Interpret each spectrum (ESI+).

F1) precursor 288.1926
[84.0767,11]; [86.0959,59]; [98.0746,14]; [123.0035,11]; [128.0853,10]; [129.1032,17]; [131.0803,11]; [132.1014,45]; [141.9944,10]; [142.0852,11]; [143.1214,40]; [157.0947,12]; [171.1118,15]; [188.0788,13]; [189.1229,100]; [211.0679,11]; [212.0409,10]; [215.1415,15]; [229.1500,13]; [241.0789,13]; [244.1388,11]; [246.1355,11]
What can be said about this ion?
C13H26N3O4+; most likely C13H25N3O4 as [M+H]+. No structure assigned. A better scan would help confirm this. Confidence 0.78. RT = 2.3 min.
Peaks:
- 215.1415 = C13H17N3+•
- 189.1229 = C8H17N2O3+ loss of C5H9NO
- 171.1118 = C8H15N2O2+
- 142.0852 = C7H12NO2+
- 132.1014 = C6H14NO2+
- 131.0803 = C5H11N2O2+
- 86.0959 = C5H12N+

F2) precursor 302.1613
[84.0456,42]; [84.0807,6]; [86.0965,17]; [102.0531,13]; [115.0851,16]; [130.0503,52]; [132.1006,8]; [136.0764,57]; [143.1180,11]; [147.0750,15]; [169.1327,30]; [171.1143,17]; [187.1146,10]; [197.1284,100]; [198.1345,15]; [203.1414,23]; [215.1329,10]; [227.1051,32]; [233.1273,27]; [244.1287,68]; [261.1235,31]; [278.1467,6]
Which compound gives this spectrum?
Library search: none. Formula: undetermined. Low-mass fragments fit 143.1180 C7H15N2O+, 136.0764 C8H10NO+, 115.0851 C5H11N2O+, 86.0965 C5H12N+, 84.0807 C5H10N+. Commonly read as 136.0764 (tyrosine immonium), 86.0965 (leucine or isoleucine immonium), though other structures fit. RT = 2.3 min

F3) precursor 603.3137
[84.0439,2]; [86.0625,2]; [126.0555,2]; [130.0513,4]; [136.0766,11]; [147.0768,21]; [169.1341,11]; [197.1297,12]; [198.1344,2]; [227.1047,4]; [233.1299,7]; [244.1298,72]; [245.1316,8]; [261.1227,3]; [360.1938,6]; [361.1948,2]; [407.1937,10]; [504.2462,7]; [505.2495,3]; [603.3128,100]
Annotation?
[M+H]+ of C29H42N6O8; probably CC(C)C(N)C(=O)N1CCCC1C(=O)NC(Cc1ccc(O)cc1)C(=O)N1CCCC1C(=O)NC(CCC(N)=O)C(=O)O or a near isomer. Class: Polypeptides. Confidence 0.77. RT = 2.3 min.
Peaks:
- 603.3128 = precursor
- 360.1938 = C24H26NO2+
- 261.1227 = C14H17N2O3+
- 169.1341 = C9H17N2O+
- 147.0768 = C5H11N2O3+
Possible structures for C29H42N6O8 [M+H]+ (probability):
- CC(C)C(N)C(=O)N1CCCC1C(=O)NC(Cc1ccc(O)cc1)C(=O)N1CCCC1C(=O)NC(CCC(N)=O)C(=O)O, p=0.77
- not listed, p=0.23

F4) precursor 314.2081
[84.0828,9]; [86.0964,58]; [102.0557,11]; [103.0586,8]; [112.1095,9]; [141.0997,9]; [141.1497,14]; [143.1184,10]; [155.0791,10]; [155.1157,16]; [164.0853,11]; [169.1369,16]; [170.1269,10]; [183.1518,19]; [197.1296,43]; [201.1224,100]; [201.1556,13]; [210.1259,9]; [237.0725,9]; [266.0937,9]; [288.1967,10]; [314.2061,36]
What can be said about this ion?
The ion is C15H28N3O4+. Class: Carboxylic acids and derivatives. A better scan would help confirm this. Confidence 0.97. RT = 2.3 min.
Peaks:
- 314.2061 = precursor
- 201.1224 = C9H17N2O3+
- 143.1184 = C7H15N2O+
- 102.0557 = C4H8NO2+
- 86.0964 = C5H12N+

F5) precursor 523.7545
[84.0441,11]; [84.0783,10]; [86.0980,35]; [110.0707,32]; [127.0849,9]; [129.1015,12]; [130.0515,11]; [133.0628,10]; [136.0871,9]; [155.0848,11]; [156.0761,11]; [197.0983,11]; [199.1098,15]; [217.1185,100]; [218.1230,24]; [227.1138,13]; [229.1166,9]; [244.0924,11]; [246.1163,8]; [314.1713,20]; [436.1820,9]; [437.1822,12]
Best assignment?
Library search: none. Formula: undetermined. Low-mass fragments fit 155.0848 C12H11+, 84.0441 C4H6NO+. RT = 2.3 min

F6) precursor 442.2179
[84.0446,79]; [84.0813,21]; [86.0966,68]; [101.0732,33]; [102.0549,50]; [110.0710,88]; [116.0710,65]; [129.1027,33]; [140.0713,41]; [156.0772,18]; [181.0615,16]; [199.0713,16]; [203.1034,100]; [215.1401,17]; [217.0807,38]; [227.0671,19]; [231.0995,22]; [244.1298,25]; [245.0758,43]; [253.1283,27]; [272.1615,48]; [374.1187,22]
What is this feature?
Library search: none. Formula: undetermined. Low-mass fragments fit 140.0713 C7H10NO2+, 129.1027 C6H13N2O+, 116.0710 C5H10NO2+, 102.0549 C4H8NO2+, 86.0966 C5H12N+, 84.0813 C5H10N+, 84.0446 C4H6NO+. Commonly read as 86.0966 (leucine or isoleucine immonium), 84.0813 (lysine or pipecolate immonium), 84.0446 (glutamate or glutamine fragment), though other structures fit. RT = 2.3 min

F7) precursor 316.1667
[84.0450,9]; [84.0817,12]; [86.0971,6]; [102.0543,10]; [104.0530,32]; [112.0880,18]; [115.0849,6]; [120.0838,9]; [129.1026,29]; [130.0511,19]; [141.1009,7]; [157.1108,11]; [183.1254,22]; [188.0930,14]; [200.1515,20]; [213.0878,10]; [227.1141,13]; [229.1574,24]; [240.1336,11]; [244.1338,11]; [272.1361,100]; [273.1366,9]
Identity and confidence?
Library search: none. Formula: undetermined. Low-mass fragments fit 129.1026 C6H13N2O+, 102.0543 C4H8NO2+, 86.0971 C5H12N+, 84.0817 C5H10N+, 84.0450 C4H6NO+. RT = 2.3 min

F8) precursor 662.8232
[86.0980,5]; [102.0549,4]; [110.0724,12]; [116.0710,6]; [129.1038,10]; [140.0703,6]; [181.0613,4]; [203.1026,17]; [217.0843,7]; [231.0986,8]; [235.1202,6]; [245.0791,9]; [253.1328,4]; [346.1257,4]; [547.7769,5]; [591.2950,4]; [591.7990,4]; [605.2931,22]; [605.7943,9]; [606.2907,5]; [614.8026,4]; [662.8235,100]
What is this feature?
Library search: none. Formula: undetermined. Low-mass fragments fit 116.0710 C5H10NO2+, 102.0549 C4H8NO2+. RT = 2.4 min

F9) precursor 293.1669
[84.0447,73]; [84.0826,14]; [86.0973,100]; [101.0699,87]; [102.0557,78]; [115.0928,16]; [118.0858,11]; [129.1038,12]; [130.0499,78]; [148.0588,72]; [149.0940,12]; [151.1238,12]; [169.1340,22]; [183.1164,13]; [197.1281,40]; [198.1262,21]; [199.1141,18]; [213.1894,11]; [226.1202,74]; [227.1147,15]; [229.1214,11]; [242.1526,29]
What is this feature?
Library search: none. Formula: undetermined. Low-mass fragments fit 169.1340 C9H17N2O+, 151.1238 C9H15N2+, 102.0557 C4H8NO2+, 101.0699 C4H9N2O+, 86.0973 C5H12N+, 84.0447 C4H6NO+. Commonly read as 86.0973 (leucine or isoleucine immonium), 84.0447 (glutamate or glutamine fragment), though other structures fit. RT = 2.4 min

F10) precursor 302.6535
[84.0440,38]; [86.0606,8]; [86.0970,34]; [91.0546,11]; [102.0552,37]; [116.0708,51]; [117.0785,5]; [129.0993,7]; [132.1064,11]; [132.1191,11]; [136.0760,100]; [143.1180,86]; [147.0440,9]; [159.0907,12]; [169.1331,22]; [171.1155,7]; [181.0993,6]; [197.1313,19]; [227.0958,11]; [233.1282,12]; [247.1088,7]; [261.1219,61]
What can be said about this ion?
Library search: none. Formula: undetermined. Low-mass fragments fit 102.0552 C4H8NO2+, 91.0546 C7H7+, 86.0970 C5H12N+, 86.0606 C4H8NO+, 84.0440 C4H6NO+. Commonly read as 86.0970 (leucine or isoleucine immonium), 84.0440 (glutamate or glutamine fragment), though other structures fit. RT = 2.4 min

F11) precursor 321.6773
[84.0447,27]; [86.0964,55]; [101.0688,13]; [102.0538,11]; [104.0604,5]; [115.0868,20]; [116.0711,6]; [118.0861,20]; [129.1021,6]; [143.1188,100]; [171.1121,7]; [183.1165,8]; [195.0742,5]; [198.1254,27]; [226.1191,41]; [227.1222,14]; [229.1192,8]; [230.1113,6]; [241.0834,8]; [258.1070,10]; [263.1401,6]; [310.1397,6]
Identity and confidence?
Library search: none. Formula: undetermined. Low-mass fragments fit 118.0861 C5H12NO2+, 116.0711 C5H10NO2+, 115.0868 C5H11N2O+, 102.0538 C4H8NO2+, 86.0964 C5H12N+, 84.0447 C4H6NO+. Commonly read as 86.0964 (leucine or isoleucine immonium), 84.0447 (glutamate or glutamine fragment), though other structures fit. RT = 2.4 min

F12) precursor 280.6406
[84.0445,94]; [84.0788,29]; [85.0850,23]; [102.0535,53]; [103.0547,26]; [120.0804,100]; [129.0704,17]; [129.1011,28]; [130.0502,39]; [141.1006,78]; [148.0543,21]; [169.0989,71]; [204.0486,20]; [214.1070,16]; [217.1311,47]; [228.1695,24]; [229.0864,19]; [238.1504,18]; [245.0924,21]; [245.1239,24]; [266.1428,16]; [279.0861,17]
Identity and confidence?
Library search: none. Formula: undetermined. RT = 2.4 min

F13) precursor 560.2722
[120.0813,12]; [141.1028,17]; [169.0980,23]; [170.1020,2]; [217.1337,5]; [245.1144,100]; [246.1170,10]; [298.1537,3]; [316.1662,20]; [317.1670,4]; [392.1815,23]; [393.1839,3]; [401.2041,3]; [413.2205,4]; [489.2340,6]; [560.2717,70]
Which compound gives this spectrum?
[M+H]+ of C27H37N5O8; probably CC(N)C(=O)N1CCCC1C(=O)NC(Cc1ccccc1)C(=O)N1CCCC1C(=O)NC(CCC(=O)O)C(=O)O or a near isomer. Class: Polypeptides. Confidence 0.78. RT = 2.4 min.
Peaks:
- 560.2717 = precursor
- 489.2340 = C24H33N4O7+ loss of C3H5NO
- 245.1144 = C13H15N3O2+•
- 217.1337 = C13H17N2O+
- 141.1028 = C7H13N2O+
- 120.0813 = C8H10N+
Possible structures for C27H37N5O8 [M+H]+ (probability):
- CC(N)C(=O)N1CCCC1C(=O)NC(Cc1ccccc1)C(=O)N1CCCC1C(=O)NC(CCC(=O)O)C(=O)O, p=0.78
- not listed, p=0.22

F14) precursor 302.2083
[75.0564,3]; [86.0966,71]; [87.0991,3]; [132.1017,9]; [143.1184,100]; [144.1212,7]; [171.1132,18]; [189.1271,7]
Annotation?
Tentatively Gly-Leu-Ile, CCC(C)C(NC(=O)C(CC(C)C)NC(=O)CN)C(=O)O or a related isomer (C14H27N3O4, [M+H]+). Confidence 0.50. RT = 2.4 min.
Peaks:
- 189.1271 = C13H17O+
- 171.1132 = C8H15N2O2+
- 143.1184 = C7H15N2O+
- 132.1017 = C6H14NO2+
- 86.0966 = C5H12N+
Possible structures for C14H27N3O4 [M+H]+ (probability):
- Gly-Ile-Ile, CCC(C)C(NC(=O)C(NC(=O)CN)C(C)CC)C(=O)O, p=0.17
- Gly-Leu-Ile, CCC(C)C(NC(=O)C(CC(C)C)NC(=O)CN)C(=O)O, p=0.05
- Gly-Ile-Leu, CCC(C)C(NC(=O)CN)C(=O)NC(CC(C)C)C(=O)O, p=0.04
- not listed, p=0.74

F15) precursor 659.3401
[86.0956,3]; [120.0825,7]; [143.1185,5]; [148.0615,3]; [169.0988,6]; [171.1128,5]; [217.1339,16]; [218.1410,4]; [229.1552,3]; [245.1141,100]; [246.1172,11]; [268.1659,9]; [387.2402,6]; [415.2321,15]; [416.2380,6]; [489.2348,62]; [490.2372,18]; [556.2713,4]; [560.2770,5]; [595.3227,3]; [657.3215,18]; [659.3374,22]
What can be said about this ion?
[M+H]+ of C32H46N6O9; probably CC(NC(=O)C(N)C(C)C)C(=O)N1CCCC1C(=O)NC(Cc1ccccc1)C(=O)N1CCCC1C(=O)NC(CCC(=O)O)C(=O)O or a near isomer. Confidence 0.70. RT = 2.5 min.
Peaks:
- 659.3374 = precursor
- 556.2713 = C28H38N5O7+
- 268.1659 = C13H22N3O3+
- 217.1339 = C13H17N2O+
- 171.1128 = C8H15N2O2+
- 143.1185 = C7H15N2O+
Possible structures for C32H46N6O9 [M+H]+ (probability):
- CC(NC(=O)C(N)C(C)C)C(=O)N1CCCC1C(=O)NC(Cc1ccccc1)C(=O)N1CCCC1C(=O)NC(CCC(=O)O)C(=O)O, p=0.70
- not listed, p=0.30

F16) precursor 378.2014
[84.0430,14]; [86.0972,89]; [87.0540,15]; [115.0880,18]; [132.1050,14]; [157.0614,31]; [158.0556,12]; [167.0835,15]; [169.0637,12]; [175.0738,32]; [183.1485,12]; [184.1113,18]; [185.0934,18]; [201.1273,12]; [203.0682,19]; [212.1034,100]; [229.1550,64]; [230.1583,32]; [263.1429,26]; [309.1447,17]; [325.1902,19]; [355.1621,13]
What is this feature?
Ion formula probably C19H28N3O5+. This ion alone may not settle the call. Confidence 0.53. RT = 2.6 min.
Peaks:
- 309.1447 = C15H21N2O5+ loss of C4H7N
- 263.1429 = C17H17N3+•
- 229.1550 = C11H21N2O3+
- 201.1273 = C14H17O+
- 185.0934 = C11H11N3+•
- 184.1113 = C13H14N+
- 183.1485 = C10H19N2O+
- 175.0738 = C11H11O2+
- 169.0637 = C12H9O+
- 158.0556 = C5H8N3O3+
- 157.0614 = C6H9N2O3+
- 87.0540 = C3H7N2O+
- 86.0972 = C5H12N+
- 84.0430 = C4H6NO+

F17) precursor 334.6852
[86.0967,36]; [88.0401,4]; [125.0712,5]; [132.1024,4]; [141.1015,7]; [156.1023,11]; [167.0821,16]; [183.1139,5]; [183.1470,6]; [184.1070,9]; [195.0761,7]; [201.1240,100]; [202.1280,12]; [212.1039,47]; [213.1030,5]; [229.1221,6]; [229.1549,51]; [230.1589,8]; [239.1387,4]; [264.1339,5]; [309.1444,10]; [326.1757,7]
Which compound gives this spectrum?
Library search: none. Formula: undetermined. Low-mass fragments fit 86.0967 C5H12N+. Commonly read as 86.0967 (leucine or isoleucine immonium), though other structures fit. RT = 2.6 min

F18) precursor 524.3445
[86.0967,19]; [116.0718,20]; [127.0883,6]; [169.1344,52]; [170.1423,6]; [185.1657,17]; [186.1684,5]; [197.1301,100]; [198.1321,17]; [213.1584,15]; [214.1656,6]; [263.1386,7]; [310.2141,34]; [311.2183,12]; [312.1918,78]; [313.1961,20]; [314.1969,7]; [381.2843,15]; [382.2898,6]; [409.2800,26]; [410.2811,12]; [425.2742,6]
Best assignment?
C26H46N5O6+; most likely C26H45N5O6 as [M+H]+. No structure assigned. Class: Polypeptides. Confidence 0.95. RT = 2.6 min.
Peaks:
- 425.2742 = C21H37N4O5+ loss of C5H9NO
- 409.2800 = C21H37N4O4+
- 381.2843 = C20H37N4O3+
- 312.1918 = C15H26N3O4+
- 310.2141 = C18H30O4+•
- 263.1386 = C14H19N2O3+
- 214.1656 = C9H20N5O+
- 213.1584 = C11H21N2O2+
- 185.1657 = C10H21N2O+
- 86.0967 = C5H12N+
Possible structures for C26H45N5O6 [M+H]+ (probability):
- CC(C)CC(NC(=O)C(N)C(C)C)C(=O)N1CCCC1C(=O)NC(C(=O)N1CCCC1C(=O)O)C(C)C, p=0.45
- CCC(C)C(NC(=O)C(N)C(C)C)C(=O)N1CCCC1C(=O)NC(C(=O)N1CCCC1C(=O)O)C(C)C (in silico), p=0.05
- not listed, p=0.50

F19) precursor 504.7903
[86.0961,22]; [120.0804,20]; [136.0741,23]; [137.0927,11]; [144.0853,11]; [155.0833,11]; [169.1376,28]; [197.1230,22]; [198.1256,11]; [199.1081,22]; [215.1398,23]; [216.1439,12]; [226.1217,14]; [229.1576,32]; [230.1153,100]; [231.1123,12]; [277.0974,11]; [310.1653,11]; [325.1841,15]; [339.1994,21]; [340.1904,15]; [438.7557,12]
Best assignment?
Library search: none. Formula: undetermined. Low-mass fragments fit 120.0804 C8H10N+, 86.0961 C5H12N+. Commonly read as 120.0804 (phenylalanine immonium), 86.0961 (leucine or isoleucine immonium), though other structures fit. RT = 2.6 min

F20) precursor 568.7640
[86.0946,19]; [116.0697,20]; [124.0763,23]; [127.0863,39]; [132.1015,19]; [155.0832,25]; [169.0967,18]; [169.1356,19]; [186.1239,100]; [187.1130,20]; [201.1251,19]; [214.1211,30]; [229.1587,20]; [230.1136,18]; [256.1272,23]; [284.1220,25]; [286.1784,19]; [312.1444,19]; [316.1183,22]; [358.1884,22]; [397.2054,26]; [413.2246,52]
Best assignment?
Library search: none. Formula: undetermined. Low-mass fragments fit 124.0763 C7H10NO+, 116.0697 C5H10NO2+. RT = 2.7 min

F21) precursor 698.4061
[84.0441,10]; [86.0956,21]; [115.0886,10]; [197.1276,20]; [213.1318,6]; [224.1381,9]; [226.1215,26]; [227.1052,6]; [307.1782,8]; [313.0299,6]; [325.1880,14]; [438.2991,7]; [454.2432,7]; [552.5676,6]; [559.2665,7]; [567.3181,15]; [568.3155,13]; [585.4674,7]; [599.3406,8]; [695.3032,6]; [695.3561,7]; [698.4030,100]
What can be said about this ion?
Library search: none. Formula: undetermined. Low-mass fragments fit 86.0956 C5H12N+, 84.0441 C4H6NO+. Commonly read as 86.0956 (leucine or isoleucine immonium), 84.0441 (glutamate or glutamine fragment), though other structures fit. RT = 2.7 min

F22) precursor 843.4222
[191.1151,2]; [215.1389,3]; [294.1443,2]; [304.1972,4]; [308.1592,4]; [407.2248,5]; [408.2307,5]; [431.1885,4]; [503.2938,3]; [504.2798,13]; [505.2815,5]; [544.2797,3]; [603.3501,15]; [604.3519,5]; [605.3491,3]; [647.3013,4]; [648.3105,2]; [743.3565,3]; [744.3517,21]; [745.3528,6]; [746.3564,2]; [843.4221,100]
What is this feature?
Ion formula probably C38H60N8NaO12+. Confidence 0.68. RT = 2.7 min.
Peaks:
- 843.4221 = precursor
- 191.1151 = C9H16N2NaO+

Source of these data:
Source given for the study: Homo sapiens
Instrument: maXis
Material: culture supernatant
Strain: Paenisporosarcina sp. HGH0030
Medium: brain heart infusion broth
Setting: aerobic
Extract: SPE, 100% methanol elution
Method: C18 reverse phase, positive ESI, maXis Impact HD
Data set: HMP cultures full set
